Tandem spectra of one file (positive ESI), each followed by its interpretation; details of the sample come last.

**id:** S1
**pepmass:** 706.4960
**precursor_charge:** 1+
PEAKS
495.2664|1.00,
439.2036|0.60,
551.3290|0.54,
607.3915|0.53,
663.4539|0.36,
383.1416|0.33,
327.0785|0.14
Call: Formula candidates: C44H69NO4P+ (90% of fragment height). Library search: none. tR 11.3 min.

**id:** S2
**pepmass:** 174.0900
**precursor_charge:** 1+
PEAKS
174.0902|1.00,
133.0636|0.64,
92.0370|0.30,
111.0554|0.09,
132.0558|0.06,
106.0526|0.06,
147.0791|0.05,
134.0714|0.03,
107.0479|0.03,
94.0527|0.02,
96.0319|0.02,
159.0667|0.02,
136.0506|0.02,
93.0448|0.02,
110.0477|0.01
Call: Fragments with one fitting formula: 134.0714 C7H8N3+, 132.0558 C7H6N3+. No formula scored well. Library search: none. tR 11.4 min.

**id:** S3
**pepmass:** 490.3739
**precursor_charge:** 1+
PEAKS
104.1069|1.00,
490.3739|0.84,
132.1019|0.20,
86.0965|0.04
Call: Likely LDGCC 16:0, CCCCCCCCCCCCCCCC(=O)OCC(O)COC(OCC[N+](C)(C)C)C(=O)[O-] or a close isomer (C26H51NO7, [M+H]+). (p = 0.84). tR 11.4 min.
Structure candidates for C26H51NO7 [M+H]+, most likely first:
- LDGCC 16:0, CCCCCCCCCCCCCCCC(=O)OCC(O)COC(OCC[N+](C)(C)C)C(=O)[O-] (0.84)
- other (0.16)
Annotated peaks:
- 490.3739 C26H52NO7+ precursor
- 132.1019 C6H14NO2+
- 104.1069 C5H14NO+

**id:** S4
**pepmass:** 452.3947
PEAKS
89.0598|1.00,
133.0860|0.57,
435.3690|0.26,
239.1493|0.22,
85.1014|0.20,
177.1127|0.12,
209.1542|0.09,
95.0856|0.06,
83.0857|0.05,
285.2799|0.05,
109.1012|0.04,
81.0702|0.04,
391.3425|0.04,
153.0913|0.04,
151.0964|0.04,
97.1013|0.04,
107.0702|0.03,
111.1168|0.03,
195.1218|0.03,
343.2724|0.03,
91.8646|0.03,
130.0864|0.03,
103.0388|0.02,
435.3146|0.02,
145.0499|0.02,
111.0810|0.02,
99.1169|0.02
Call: [M+NH4]+ of C24H50O6; a weak lead is CCCCCCCCCCCCCCOCCOCCOCCOCCOCCO or something close to it. Likely class: Organooxygen compounds. (p = 0.52). tR 11.4 min.
Structure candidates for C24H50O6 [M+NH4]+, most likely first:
- CCCCCCCCCCCCCCOCCOCCOCCOCCOCCO (0.41)
- other (0.59)
Annotated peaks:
- 435.3690 C24H51O6+ (NH3 lost)
- 391.3425 C22H47O5+ (C2H7NO lost)
- 239.1493 C10H23O6+
- 209.1542 C13H21O2+
- 109.1012 C8H13+
- 95.0856 C7H11+
- 85.1014 C6H13+
- 83.0857 C6H11+
- 81.0702 C6H9+

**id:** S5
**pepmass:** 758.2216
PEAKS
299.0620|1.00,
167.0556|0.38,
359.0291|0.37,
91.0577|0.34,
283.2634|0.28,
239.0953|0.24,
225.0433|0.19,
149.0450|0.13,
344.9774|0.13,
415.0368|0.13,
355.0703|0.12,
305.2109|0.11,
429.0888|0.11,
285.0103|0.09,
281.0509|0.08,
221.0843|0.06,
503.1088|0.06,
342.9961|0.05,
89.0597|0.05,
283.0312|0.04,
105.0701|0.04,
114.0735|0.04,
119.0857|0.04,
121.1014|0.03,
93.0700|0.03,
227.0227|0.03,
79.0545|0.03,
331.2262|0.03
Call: Likely siloxane background ion. (p = 0.95). tR 11.4 min.

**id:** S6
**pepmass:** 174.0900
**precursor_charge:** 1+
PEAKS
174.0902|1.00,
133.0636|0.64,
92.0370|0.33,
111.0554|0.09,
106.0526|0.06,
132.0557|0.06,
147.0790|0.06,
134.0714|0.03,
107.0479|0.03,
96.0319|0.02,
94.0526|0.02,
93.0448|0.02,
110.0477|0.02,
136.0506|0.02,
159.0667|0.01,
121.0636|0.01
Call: Fragments with one fitting formula: 134.0714 C7H8N3+, 132.0557 C7H6N3+. No formula scored well. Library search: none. tR 11.5 min.

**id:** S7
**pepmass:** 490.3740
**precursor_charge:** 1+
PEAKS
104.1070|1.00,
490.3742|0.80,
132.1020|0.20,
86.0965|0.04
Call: Likely LDGCC 16:0, CCCCCCCCCCCCCCCC(=O)OCC(O)COC(OCC[N+](C)(C)C)C(=O)[O-] or a close isomer (C26H51NO7, [M+H]+). (p = 0.84). tR 11.5 min.
Structure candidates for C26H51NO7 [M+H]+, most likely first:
- LDGCC 16:0, CCCCCCCCCCCCCCCC(=O)OCC(O)COC(OCC[N+](C)(C)C)C(=O)[O-] (0.84)
- other (0.16)
Annotated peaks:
- 490.3742 C26H52NO7+ precursor
- 132.1020 C6H14NO2+
- 104.1070 C5H14NO+

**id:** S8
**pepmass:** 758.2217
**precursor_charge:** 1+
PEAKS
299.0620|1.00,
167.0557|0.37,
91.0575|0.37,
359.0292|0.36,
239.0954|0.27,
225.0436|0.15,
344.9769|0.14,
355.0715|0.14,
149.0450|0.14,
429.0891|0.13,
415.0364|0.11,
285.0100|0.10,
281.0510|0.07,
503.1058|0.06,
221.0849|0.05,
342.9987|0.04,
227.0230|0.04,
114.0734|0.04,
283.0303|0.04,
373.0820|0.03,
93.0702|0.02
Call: Likely siloxane background ion. (p = 0.95). tR 11.5 min.

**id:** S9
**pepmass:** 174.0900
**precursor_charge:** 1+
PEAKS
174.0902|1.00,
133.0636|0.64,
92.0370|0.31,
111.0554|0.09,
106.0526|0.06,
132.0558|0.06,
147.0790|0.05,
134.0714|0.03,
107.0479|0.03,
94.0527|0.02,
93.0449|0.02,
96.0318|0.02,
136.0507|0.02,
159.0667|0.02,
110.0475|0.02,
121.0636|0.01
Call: Fragments with one fitting formula: 134.0714 C7H8N3+, 132.0558 C7H6N3+. No formula scored well. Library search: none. tR 11.6 min.

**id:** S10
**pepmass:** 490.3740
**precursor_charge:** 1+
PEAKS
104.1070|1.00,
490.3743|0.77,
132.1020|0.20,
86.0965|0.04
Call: Likely LDGCC 16:0, CCCCCCCCCCCCCCCC(=O)OCC(O)COC(OCC[N+](C)(C)C)C(=O)[O-] or a close isomer (C26H51NO7, [M+H]+). (p = 0.84). tR 11.6 min.
Structure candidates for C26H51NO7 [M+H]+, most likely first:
- LDGCC 16:0, CCCCCCCCCCCCCCCC(=O)OCC(O)COC(OCC[N+](C)(C)C)C(=O)[O-] (0.84)
- other (0.16)
Annotated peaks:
- 490.3743 C26H52NO7+ precursor
- 132.1020 C6H14NO2+
- 104.1070 C5H14NO+

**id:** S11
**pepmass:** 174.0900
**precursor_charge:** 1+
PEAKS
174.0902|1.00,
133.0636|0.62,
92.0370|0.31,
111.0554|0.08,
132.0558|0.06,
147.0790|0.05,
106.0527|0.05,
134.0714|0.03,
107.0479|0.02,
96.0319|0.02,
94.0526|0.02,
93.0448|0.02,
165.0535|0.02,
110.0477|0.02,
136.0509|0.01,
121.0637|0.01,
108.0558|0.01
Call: Fragments with one fitting formula: 134.0714 C7H8N3+, 132.0558 C7H6N3+. No formula scored well. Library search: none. tR 11.7 min.

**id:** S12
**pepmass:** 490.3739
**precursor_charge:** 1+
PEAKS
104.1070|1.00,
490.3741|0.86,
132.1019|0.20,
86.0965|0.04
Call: Likely LDGCC 16:0, CCCCCCCCCCCCCCCC(=O)OCC(O)COC(OCC[N+](C)(C)C)C(=O)[O-] or a close isomer (C26H51NO7, [M+H]+). (p = 0.84). tR 11.7 min.
Structure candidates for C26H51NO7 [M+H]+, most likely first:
- LDGCC 16:0, CCCCCCCCCCCCCCCC(=O)OCC(O)COC(OCC[N+](C)(C)C)C(=O)[O-] (0.84)
- other (0.16)
Annotated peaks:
- 490.3741 C26H52NO7+ precursor
- 132.1019 C6H14NO2+
- 104.1070 C5H14NO+

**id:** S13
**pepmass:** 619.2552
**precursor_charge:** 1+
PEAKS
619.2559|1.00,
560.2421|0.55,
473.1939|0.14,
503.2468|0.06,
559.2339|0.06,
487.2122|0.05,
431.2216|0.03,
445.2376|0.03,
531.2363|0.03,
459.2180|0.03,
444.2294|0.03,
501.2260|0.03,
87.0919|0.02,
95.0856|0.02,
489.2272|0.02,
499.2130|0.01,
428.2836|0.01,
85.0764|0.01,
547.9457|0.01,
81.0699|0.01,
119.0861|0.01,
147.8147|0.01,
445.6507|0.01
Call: Likely formula C36H34N4O6 ([M+H]+, ion C36H35N4O6+). This scan alone may not settle the call. (p = 0.81). tR 11.7 min.
Annotated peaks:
- 619.2559 C36H35N4O6+ precursor
- 559.2339 C34H31N4O4+ (C2H4O2 lost)
- 503.2468 C34H33NO3+•
- 473.1939 C27H27N3O5+•
- 444.2294 C27H30N3O3+
- 431.2216 C28H31O4+

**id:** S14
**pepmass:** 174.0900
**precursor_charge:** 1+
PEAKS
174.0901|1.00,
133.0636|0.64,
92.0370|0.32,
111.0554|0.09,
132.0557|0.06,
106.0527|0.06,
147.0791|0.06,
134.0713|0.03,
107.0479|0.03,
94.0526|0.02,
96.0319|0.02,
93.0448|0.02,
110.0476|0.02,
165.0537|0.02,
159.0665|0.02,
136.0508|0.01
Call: Fragments with one fitting formula: 134.0713 C7H8N3+, 132.0557 C7H6N3+. No formula scored well. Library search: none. tR 11.8 min.

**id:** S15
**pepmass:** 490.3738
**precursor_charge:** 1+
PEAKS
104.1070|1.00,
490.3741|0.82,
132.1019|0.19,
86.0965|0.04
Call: Likely LDGCC 16:0, CCCCCCCCCCCCCCCC(=O)OCC(O)COC(OCC[N+](C)(C)C)C(=O)[O-] or a close isomer (C26H51NO7, [M+H]+). (p = 0.84). tR 11.8 min.
Structure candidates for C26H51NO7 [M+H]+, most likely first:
- LDGCC 16:0, CCCCCCCCCCCCCCCC(=O)OCC(O)COC(OCC[N+](C)(C)C)C(=O)[O-] (0.84)
- other (0.16)
Annotated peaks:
- 490.3741 C26H52NO7+ precursor
- 132.1019 C6H14NO2+
- 104.1070 C5H14NO+

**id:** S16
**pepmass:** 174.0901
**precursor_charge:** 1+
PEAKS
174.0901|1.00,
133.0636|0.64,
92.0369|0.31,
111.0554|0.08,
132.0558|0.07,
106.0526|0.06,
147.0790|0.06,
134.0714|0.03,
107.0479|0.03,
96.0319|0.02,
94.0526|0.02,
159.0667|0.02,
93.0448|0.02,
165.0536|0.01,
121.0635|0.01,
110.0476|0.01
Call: Fragments with one fitting formula: 132.0558 C7H6N3+. No formula scored well. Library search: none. tR 11.9 min.

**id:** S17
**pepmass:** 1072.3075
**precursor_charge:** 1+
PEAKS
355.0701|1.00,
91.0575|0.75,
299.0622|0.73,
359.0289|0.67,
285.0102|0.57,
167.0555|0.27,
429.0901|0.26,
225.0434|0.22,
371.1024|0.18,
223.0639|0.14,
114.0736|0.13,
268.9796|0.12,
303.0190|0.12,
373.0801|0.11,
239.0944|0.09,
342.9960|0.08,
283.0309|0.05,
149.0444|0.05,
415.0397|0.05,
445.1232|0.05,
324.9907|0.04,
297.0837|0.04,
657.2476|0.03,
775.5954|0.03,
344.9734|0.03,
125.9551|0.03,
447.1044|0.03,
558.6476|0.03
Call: Likely siloxane background ion. (p = 0.95). tR 11.9 min.

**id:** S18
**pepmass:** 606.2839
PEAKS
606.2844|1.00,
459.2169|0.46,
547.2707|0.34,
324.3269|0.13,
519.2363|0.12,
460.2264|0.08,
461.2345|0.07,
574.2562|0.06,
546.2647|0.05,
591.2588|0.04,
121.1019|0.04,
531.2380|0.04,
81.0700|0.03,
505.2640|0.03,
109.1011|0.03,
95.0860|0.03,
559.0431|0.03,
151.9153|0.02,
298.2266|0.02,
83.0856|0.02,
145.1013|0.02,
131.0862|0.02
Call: Precursor loses C6H10O4 to 460.2264. Fragments with one fitting formula: 109.1011 C8H13+, 95.0860 C7H11+, 81.0700 C6H9+. No formula scored well. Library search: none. tR 11.9 min.

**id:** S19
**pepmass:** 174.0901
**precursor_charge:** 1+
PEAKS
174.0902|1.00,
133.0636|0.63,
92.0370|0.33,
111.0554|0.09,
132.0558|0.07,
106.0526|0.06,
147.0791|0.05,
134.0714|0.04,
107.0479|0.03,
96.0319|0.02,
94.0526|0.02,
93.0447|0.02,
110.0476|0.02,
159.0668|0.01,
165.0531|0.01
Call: Fragments with one fitting formula: 134.0714 C7H8N3+, 132.0558 C7H6N3+. No formula scored well. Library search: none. tR 12.0 min.

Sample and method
Source given for the study: environmental samples
Mass spectrometer: Q Exactive
Sample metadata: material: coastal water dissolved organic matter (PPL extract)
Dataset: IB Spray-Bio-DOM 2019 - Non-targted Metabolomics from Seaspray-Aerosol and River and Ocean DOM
